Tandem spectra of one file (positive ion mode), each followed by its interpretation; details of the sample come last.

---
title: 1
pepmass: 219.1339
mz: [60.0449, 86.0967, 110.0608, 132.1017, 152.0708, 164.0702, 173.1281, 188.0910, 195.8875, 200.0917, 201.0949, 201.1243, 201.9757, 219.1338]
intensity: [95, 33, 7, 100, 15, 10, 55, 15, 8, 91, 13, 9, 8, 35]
label: ["C2H6NO+ loss of C7H13NO3", "C5H12N+ loss of C4H7NO4", "C6H8NO+ loss of C3H11NO3", "C6H14NO2+ loss of C3H5NO2", "C8H10NO2+ loss of CH9NO2", null, "C8H17N2O2+ loss of CH2O2", null, null, null, null, "C9H17N2O3+ loss of H2O", null, "precursor"]
-> Tentatively Serylleucine, CC(C)CC(NC(=O)C(N)CO)C(=O)O or a related isomer (C9H18N2O4, [M+H]+). Class: Carboxylic acids and derivatives. Elutes at 2.5 min.
Candidates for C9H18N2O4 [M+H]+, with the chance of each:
- Serylleucine, CC(C)CC(NC(=O)C(N)CO)C(=O)O 0.61
- Ser-Ile, CCC(C)C(NC(=O)C(N)CO)C(=O)O 0.05
- something else 0.34

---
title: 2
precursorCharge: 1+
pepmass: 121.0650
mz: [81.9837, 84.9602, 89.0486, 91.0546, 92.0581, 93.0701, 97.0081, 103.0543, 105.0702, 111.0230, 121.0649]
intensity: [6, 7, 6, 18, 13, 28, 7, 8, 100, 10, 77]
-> Ion formula C8H9O+; adduct and structure open. Elutes at 2.6 min.

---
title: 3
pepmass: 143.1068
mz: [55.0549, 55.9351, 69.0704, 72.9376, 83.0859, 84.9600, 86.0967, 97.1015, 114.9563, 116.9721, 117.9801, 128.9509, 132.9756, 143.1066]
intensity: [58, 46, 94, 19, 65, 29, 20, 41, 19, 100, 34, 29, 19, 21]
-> Neutral losses: CH2O2 to 97.1015, C2H4O2 to 83.0859. By mass alone: 97.1015 C7H13+, 86.0967 C5H12N+, 83.0859 C6H11+, 69.0704 C5H9+, 55.0549 C4H7+. Formula: undetermined. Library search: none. Elutes at 2.8 min.

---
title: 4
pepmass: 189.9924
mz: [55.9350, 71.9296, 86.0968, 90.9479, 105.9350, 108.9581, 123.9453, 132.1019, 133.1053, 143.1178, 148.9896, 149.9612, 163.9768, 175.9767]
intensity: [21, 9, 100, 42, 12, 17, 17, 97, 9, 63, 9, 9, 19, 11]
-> Reads as iron adduct ion (FeC5H10O4+). Elutes at 2.9 min.

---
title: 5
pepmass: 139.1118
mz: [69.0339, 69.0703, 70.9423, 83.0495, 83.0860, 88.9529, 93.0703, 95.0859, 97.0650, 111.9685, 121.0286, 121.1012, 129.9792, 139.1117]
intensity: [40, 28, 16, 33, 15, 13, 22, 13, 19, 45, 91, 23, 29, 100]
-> Ion formula C9H15O+; adduct and structure open. Elutes at 3.0 min.

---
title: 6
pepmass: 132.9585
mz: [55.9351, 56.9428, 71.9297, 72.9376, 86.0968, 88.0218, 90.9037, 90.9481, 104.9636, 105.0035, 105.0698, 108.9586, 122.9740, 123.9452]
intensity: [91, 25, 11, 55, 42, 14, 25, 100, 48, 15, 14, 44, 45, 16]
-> Likely inorganic or metal-containing ion. Elutes at 3.0 min.

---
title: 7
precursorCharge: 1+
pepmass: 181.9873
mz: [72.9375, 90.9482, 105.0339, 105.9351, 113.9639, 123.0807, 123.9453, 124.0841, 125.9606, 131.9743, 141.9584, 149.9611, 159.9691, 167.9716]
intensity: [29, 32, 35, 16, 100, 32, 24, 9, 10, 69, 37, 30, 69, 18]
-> Likely inorganic or metal-containing ion. Elutes at 3.0 min.

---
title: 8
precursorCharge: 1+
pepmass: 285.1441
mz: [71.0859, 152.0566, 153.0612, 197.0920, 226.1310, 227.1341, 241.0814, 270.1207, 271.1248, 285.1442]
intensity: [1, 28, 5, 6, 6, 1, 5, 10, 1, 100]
label: [null, "C4H10NO5+ loss of C9H11N", null, "C9H13N2O3+ loss of C4H8O2", "C11H18N2O3+•", null, "C10H13N2O5+ loss of C3H8", "C12H18N2O5+•", null, "precursor"]
-> Likely Palythene, CC=CNC1=C(OC)C(=NCC(=O)O)CC(O)(CO)C1 (C13H20N2O5, [M+H]+). Class: Carboxylic acids and derivatives. Elutes at 3.2 min.
Candidates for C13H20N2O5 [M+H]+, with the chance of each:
- Palythene, CC=CNC1=C(OC)C(=NCC(=O)O)CC(O)(CO)C1 0.84
- something else 0.16

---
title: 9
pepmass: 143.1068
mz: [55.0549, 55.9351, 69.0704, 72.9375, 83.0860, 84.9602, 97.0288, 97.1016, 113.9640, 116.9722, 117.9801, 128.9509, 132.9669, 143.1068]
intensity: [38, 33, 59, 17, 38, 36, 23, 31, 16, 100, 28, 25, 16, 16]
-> Ion C8H15O2+, likely [M+H]+ of C8H14O2; structure open. Some main peaks are unassigned, so the spectrum may be mixed. Elutes at 3.3 min.

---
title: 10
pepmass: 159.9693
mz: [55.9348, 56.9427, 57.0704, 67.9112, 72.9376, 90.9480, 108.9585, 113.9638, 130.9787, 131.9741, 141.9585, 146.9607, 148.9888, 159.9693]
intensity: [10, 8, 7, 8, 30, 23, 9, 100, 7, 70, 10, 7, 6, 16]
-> Likely inorganic or metal-containing ion. Elutes at 3.3 min.

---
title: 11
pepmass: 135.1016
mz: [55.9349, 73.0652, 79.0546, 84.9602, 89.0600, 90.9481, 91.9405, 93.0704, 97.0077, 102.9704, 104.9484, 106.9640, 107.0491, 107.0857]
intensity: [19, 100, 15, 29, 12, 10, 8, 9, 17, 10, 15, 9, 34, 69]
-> Ion C6H15O3+, likely [M+H]+ of C6H14O3; structure open. Elutes at 3.3 min.

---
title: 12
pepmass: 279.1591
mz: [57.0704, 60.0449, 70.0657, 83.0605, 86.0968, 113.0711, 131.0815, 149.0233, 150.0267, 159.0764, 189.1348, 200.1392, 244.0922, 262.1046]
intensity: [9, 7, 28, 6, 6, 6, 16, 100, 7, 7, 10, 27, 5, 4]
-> By mass alone: 131.0815 C5H11N2O2+, 113.0711 C5H9N2O+, 86.0968 C5H12N+, 83.0605 C4H7N2+, 70.0657 C4H8N+, 60.0449 C2H6NO+, 57.0704 C4H9+. Formula: undetermined. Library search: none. Elutes at 3.7 min.

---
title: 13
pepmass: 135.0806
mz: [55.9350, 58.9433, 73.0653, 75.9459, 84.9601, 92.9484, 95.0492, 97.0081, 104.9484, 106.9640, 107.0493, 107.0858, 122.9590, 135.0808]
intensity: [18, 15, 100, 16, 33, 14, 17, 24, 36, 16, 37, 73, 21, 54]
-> Ion formula C9H11O+; adduct and structure open. Elutes at 3.7 min.

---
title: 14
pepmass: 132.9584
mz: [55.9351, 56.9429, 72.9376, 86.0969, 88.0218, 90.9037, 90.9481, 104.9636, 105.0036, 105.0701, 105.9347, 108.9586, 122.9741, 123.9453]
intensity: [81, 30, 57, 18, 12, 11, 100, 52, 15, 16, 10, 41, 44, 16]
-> Likely inorganic or metal-containing ion. Elutes at 3.9 min.

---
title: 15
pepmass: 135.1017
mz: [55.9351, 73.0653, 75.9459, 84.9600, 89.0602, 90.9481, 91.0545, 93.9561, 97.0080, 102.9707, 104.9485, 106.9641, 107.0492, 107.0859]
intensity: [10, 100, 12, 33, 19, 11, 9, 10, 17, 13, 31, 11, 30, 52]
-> Ion C6H15O3+, likely [M+H]+ of C6H14O3; structure open. Some main peaks are unassigned, so the spectrum may be mixed. Elutes at 3.9 min.

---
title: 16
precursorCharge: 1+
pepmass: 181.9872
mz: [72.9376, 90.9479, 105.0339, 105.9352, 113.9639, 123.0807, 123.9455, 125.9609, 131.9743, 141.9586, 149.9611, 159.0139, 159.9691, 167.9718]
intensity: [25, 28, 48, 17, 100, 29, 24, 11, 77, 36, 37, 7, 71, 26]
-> Likely inorganic or metal-containing ion. Elutes at 4.0 min.

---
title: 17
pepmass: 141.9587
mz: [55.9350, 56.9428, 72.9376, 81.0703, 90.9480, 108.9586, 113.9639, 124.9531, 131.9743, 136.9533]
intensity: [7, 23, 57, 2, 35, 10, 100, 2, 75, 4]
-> Likely inorganic or metal-containing ion. Elutes at 4.1 min.

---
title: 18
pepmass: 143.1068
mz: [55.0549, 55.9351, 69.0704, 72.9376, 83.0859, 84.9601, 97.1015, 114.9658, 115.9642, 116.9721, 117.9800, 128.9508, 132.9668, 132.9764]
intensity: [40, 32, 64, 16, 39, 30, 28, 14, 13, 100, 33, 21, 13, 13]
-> Ion C8H15O2+, likely [M+H]+ of C8H14O2; structure open. Some main peaks are unassigned, so the spectrum may be mixed. Elutes at 4.3 min.

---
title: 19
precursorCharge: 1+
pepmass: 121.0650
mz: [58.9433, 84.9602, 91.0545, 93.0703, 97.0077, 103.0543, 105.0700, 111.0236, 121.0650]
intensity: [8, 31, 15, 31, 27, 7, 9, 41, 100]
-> Ion formula C8H9O+; adduct and structure open. Elutes at 4.4 min.

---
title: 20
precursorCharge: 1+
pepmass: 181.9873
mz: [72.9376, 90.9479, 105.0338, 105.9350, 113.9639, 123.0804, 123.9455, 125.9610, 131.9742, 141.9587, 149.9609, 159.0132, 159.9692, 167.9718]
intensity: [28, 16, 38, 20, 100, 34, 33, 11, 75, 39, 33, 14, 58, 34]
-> Likely inorganic or metal-containing ion. Elutes at 4.5 min.

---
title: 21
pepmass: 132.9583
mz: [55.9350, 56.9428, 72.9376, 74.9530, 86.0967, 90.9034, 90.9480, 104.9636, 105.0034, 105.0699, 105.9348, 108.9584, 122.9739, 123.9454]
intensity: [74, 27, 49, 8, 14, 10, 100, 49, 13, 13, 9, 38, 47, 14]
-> Likely inorganic or metal-containing ion. Elutes at 4.6 min.

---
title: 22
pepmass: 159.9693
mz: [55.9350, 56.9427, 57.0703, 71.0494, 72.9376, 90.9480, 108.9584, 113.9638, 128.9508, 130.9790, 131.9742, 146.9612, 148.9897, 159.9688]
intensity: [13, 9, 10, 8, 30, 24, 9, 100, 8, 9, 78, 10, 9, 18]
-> Likely inorganic or metal-containing ion. Elutes at 4.7 min.

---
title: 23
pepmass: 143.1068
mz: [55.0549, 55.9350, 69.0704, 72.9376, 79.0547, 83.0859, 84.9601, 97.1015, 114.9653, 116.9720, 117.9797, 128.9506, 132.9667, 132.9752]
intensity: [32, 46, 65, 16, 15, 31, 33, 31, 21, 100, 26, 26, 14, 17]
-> Neutral losses: CH2O2 to 97.1015, C2H4O2 to 83.0859. By mass alone: 97.1015 C7H13+, 83.0859 C6H11+, 69.0704 C5H9+, 55.0549 C4H7+. Formula: undetermined. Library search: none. Elutes at 4.7 min.

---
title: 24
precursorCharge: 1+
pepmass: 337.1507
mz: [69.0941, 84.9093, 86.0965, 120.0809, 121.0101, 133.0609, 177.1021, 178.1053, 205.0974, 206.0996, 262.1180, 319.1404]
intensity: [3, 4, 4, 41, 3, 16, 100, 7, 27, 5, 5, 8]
label: [null, null, "C5H12N+", "C8H10N+", null, "C4H9N2O3+", "C10H13N2O+ loss of C5H8N2O4", null, "C11H13N2O2+ loss of C4H8N2O3", null, null, "C15H19N4O4+ loss of H2O"]
-> Tentatively NCC(=O)NC(Cc1ccccc1)C(=O)NCC(=O)NCC(=O)O or a related isomer (C15H20N4O5, [M+H]+). Class: Polypeptides. Elutes at 4.8 min.
Candidates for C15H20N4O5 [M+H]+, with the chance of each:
- NCC(=O)NC(Cc1ccccc1)C(=O)NCC(=O)NCC(=O)O 0.66
- something else 0.34

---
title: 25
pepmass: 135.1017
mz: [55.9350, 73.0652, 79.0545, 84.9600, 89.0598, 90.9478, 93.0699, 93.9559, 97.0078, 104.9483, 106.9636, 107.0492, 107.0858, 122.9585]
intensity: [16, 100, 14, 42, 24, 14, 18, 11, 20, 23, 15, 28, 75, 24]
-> Ion C6H15O3+, likely [M+H]+ of C6H14O3; structure open. Some main peaks are unassigned, so the spectrum may be mixed. Elutes at 5.0 min.

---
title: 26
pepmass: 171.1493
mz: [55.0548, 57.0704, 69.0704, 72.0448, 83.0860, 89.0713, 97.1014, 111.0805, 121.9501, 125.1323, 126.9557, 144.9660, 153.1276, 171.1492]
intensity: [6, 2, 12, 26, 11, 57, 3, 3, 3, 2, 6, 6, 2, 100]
label: ["C4H7+ loss of C5H12N2O", null, "C5H9+ loss of C4H10N2O", "C3H6NO+ loss of C6H13N", "C6H11+ loss of C3H8N2O", "C3H9N2O+ loss of C6H10", "C7H13+ loss of C2H6N2O", "C7H11O+ loss of C2H8N2", null, null, null, null, null, "precursor"]
-> [M+H]+ of C9H18N2O; best candidate, uncertain: 3-Cyclohexyl-1,1-dimethylurea, CN(C)C(=O)NC1CCCCC1. Elutes at 5.1 min.
Candidates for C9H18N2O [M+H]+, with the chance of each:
- 3-Cyclohexyl-1,1-dimethylurea, CN(C)C(=O)NC1CCCCC1 0.61
- something else 0.39

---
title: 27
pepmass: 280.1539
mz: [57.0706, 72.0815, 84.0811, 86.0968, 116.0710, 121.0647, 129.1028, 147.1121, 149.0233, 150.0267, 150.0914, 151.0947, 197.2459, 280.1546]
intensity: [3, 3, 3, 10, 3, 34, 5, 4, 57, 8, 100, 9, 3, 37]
label: [null, null, null, "C5H12N+ loss of C10H10O4", null, "C8H9O+ loss of C7H13NO3", null, null, "C8H5O3+ loss of C7H17NO", null, "C9H12NO+ loss of C6H10O3", null, null, "precursor"]
-> Best ion formula, uncertain: C15H22NO4+. Elutes at 5.2 min.

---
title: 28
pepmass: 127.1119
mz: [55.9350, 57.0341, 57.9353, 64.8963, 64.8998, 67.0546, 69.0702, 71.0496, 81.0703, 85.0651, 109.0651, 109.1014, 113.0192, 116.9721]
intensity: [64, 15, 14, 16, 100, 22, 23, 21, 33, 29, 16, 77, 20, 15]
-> Ion C8H15O+, likely [M+H]+ of C8H14O; structure open. Some main peaks are unassigned, so the spectrum may be mixed. Elutes at 5.2 min.

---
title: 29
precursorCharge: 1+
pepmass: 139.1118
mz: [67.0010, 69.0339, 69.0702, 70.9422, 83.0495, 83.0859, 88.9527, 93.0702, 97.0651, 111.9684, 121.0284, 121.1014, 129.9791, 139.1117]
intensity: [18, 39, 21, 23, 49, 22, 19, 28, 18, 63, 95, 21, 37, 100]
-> Ion formula C9H15O+; adduct and structure open. Elutes at 5.2 min.

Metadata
Source: Pavona decussata
Instrument: ThermoTM Q-ExactiveTM mass spectrometer
Preparation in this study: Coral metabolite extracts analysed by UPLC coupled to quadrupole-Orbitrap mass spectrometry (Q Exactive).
Material: coral
Title: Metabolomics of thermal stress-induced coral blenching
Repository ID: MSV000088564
